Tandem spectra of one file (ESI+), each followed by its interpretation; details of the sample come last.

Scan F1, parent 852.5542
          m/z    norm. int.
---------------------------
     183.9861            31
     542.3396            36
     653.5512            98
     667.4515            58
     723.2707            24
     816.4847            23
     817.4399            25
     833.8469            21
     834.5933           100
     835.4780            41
Best ion formula, uncertain: C43H83NO13P+. A better scan would help confirm this. Observed at 24.4 min.

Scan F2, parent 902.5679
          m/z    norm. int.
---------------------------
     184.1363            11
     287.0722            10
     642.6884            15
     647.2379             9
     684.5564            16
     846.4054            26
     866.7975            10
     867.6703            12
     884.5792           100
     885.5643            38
Best ion formula, uncertain: C47H85NO13P+. This ion alone may not settle the call. Observed at 24.5 min.

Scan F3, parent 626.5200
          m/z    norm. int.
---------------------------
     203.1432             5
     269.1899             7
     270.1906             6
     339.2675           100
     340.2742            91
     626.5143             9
Best ion formula, uncertain: C41H69O4+. Observed at 24.5 min.

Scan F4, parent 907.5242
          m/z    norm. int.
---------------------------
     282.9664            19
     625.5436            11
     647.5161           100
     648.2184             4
Likely formula C47H81O13P ([M+Na]+, ion C47H81NaO13P+). A better scan would help confirm this. Estimated probability 0.76. Observed at 24.7 min.

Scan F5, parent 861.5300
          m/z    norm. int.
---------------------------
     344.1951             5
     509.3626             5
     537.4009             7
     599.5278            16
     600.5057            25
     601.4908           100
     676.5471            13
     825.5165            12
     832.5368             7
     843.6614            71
Tentatively the lipid PI 34:1 (C43H81O13P, [M+Na]+). The selected precursor is its M+2 isotope peak. Estimated probability 0.52. Observed at 24.7 min.

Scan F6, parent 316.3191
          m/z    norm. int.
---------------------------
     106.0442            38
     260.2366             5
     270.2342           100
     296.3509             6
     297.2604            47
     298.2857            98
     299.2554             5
Best ion formula, uncertain: C19H42NO2+. Observed at 24.7 min.

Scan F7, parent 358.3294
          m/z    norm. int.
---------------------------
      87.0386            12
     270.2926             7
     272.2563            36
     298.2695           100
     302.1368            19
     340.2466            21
Best ion formula, uncertain: C21H44NO3+. A better scan would help confirm this. Observed at 24.7 min.

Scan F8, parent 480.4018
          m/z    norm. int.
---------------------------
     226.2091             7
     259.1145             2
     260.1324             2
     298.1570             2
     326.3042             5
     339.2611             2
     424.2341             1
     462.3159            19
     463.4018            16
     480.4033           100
Best ion formula, uncertain: C29H54NO4+. A better scan would help confirm this. Observed at 24.8 min.

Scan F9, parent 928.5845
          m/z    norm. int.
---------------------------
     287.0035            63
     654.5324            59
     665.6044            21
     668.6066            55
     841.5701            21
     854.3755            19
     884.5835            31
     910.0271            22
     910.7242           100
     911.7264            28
Best ion formula, uncertain: C49H87NO13P+. A better scan would help confirm this. Observed at 24.8 min.

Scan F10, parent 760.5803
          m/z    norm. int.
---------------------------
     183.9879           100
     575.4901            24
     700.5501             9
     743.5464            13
Best ion formula, uncertain: C42H83NO8P+. A better scan would help confirm this. Observed at 24.9 min.

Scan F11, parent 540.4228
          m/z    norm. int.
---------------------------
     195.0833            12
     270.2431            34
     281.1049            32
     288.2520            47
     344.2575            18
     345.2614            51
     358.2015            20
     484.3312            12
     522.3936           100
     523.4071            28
Best ion formula, uncertain: C31H58NO6+. A better scan would help confirm this. Observed at 24.9 min.

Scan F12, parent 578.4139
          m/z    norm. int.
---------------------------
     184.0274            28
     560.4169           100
The ion is C30H61NO7P+. A better scan would help confirm this. Much of the strong signal is not assigned to this ion. Observed at 25.0 min.

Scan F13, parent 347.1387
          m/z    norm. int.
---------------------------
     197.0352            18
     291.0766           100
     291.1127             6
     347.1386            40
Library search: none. Formula candidates: C19H24O4P+ (74% of fragment height); C24H20NaO+ (74% of fragment height). If right, neutral C19H23O4P, [M+H]+. If C19H24O4P+: main product ions: 291.1127 C16H20O3P+, 291.0766 C15H16O4P+, 197.0352 C9H10O3P+. Precursor loses C4H8 to 291.0766. Observed at 25.2 min.

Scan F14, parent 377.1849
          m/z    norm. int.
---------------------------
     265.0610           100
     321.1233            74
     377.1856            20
Best ion formula, uncertain: C21H30O4P+. Class: Organic phosphoric acids and derivatives. Estimated probability 0.65. Observed at 25.3 min.
Peak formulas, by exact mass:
  377.1856 C21H30O4P+ precursor
  321.1233 C17H22O4P+ (loss of C4H8)
  265.0610 C13H14O4P+ (loss of C8H16)
Ranked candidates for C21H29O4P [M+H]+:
  bis(4-tert-butylphenyl) methyl phosphate, COP(=O)(Oc1ccc(C(C)(C)C)cc1)Oc1ccc(C(C)(C)C)cc1 (21%)
  bis(2-tert-butylphenyl) methyl phosphate, COP(=O)(Oc1ccccc1C(C)(C)C)Oc1ccccc1C(C)(C)C (4%)
  other (75%)

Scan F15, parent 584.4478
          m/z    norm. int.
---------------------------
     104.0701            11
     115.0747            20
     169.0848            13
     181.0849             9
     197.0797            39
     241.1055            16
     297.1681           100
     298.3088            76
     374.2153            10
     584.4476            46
Best ion formula, uncertain: C33H62NO7+. Estimated probability 0.89. Observed at 25.3 min.
Peak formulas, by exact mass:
  584.4476 C33H62NO7+ precursor
  374.2153 C18H32NO7+
  298.3088 C19H40NO+
  297.1681 C16H25O5+
  241.1055 C12H17O5+
  197.0797 C10H13O4+
  181.0849 C10H13O3+
  169.0848 C9H13O3+
  115.0747 C6H11O2+
  104.0701 C4H10NO2+

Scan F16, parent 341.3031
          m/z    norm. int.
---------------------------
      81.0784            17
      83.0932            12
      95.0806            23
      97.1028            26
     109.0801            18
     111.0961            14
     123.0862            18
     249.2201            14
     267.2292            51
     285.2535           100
Best ion formula, uncertain: C21H41O3+. Much of the strong signal is not assigned to this ion. Observed at 25.4 min.

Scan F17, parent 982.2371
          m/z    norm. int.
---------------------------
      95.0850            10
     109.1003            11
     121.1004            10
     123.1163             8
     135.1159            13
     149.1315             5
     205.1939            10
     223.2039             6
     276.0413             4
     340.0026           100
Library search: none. No formula scored well. Small ions: 149.1315 C11H17+, 135.1159 C10H15+, 123.1163 C9H15+, 121.1004 C9H13+, 109.1003 C8H13+, 95.0850 C7H11+. Observed at 25.4 min.

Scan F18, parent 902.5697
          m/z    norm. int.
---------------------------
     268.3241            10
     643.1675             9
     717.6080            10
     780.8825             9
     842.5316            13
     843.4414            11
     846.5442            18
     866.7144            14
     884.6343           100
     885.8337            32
Best ion formula, uncertain: C47H85NO13P+. A better scan would help confirm this. Much of the strong signal is not assigned to this ion. Observed at 25.5 min.

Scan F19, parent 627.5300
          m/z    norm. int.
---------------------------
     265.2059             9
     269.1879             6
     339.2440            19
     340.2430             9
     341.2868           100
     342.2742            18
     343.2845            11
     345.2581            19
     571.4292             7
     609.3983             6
The ion is C41H71O4+. A better scan would help confirm this. Observed at 25.5 min.

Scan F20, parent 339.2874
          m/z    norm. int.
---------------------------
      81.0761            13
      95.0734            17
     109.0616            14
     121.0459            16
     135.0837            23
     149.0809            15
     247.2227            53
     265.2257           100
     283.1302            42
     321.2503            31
Best ion formula, uncertain: C21H39O3+. A better scan would help confirm this. Much of the strong signal is not assigned to this ion. Observed at 25.6 min.

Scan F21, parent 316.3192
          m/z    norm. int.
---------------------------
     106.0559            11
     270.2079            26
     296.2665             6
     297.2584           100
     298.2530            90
The ion is C19H42NO2+. A better scan would help confirm this. Observed at 25.7 min.

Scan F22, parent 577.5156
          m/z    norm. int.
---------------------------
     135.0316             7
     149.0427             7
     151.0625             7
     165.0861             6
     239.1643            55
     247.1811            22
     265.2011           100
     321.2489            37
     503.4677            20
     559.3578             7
The ion is C37H69O4+. A better scan would help confirm this. Observed at 25.7 min.

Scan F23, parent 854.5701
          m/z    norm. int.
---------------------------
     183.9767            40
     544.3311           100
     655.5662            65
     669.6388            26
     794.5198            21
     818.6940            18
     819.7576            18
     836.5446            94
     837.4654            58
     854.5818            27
Best ion formula, uncertain: C43H85NO13P+. A better scan would help confirm this. Observed at 25.8 min.

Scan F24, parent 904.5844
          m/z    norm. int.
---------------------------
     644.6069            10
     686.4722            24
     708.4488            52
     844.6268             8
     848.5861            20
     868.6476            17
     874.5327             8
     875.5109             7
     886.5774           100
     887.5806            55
Best ion formula, uncertain: C47H87NO13P+. A better scan would help confirm this. Estimated probability 0.73. Observed at 25.8 min.
Peak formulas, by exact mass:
  887.5806 C47H86NO12P+•
  886.5774 C47H85NO12P+ (loss of H2O)
  686.4722 C37H69NO8P+

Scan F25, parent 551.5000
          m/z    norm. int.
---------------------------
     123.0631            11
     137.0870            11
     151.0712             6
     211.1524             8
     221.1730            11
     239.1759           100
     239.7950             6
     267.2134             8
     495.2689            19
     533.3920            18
The ion is C35H67O4+. A better scan would help confirm this. Observed at 25.8 min.

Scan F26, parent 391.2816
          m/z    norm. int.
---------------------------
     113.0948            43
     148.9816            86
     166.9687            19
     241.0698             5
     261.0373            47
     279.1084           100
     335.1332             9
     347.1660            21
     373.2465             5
Best ion formula, uncertain: C24H39O4+. Much of the strong signal is not assigned to this ion. Observed at 25.8 min.

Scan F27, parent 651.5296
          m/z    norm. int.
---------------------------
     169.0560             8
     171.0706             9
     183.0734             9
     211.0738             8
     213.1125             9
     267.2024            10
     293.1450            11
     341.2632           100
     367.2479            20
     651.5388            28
Best ion formula, uncertain: C43H71O4+. A better scan would help confirm this. Much of the strong signal is not assigned to this ion. Observed at 25.9 min.

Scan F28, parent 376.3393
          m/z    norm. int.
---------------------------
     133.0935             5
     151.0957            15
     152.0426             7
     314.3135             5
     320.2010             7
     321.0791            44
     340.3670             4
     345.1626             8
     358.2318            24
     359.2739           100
Best ion formula, uncertain: C21H46NO4+. A better scan would help confirm this. Much of the strong signal is not assigned to this ion. Observed at 25.9 min.

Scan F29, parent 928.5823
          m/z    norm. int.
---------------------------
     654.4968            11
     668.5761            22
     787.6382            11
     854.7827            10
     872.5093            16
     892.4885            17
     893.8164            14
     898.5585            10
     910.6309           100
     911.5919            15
Best ion formula, uncertain: C49H87NO13P+. A better scan would help confirm this. Observed at 25.9 min.

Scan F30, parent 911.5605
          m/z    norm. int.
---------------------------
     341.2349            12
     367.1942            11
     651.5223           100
Likely the lipid PI 40:6 (C49H83O13P, [M+H]+). Estimated probability 0.82. Observed at 26.0 min.
Peak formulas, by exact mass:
  367.1942 C16H31O9+

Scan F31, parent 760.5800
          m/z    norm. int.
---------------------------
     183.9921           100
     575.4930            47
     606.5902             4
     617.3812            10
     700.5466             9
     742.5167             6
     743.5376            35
Best ion formula, uncertain: C42H83NO8P+. A better scan would help confirm this. Observed at 26.0 min.

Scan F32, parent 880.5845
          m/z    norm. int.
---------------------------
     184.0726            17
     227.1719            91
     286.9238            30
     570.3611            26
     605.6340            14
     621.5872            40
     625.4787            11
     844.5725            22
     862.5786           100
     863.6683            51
Best ion formula, uncertain: C45H87NO13P+. A better scan would help confirm this. Observed at 26.0 min.

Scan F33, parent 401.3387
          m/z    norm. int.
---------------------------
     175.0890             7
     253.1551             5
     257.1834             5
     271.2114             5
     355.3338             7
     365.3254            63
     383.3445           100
The ion is C27H45O2+. A better scan would help confirm this. Much of the strong signal is not assigned to this ion. Observed at 26.1 min.

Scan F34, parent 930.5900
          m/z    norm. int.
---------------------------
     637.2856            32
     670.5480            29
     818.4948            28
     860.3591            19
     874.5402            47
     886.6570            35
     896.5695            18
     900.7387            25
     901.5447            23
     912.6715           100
Best ion formula, uncertain: C49H87NO13P+. The selected precursor is its M+2 isotope peak. Observed at 26.1 min.

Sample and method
Organism or sample type: Homo sapiens
Instrument: LTQ Orbitrap Velos
Study design: Lipidomics of human 2B4 cells mock-infected or infected with icSARS-CoV or the icSARS-CoV delta ORF6 mutant at MOI 5. Cells were harvested over a time course from 0 to 72 h post-infection, with replicates per group.
Preparation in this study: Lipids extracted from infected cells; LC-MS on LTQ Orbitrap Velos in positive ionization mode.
This injection: dose: MOI 5; method: lipidomics, positive ionization, LTQ Orbitrap Velos; strain: 2B4; treatment: icSARS-CoV delta ORF6 mutant infection; time: 0 h post-infection; material: cells
Data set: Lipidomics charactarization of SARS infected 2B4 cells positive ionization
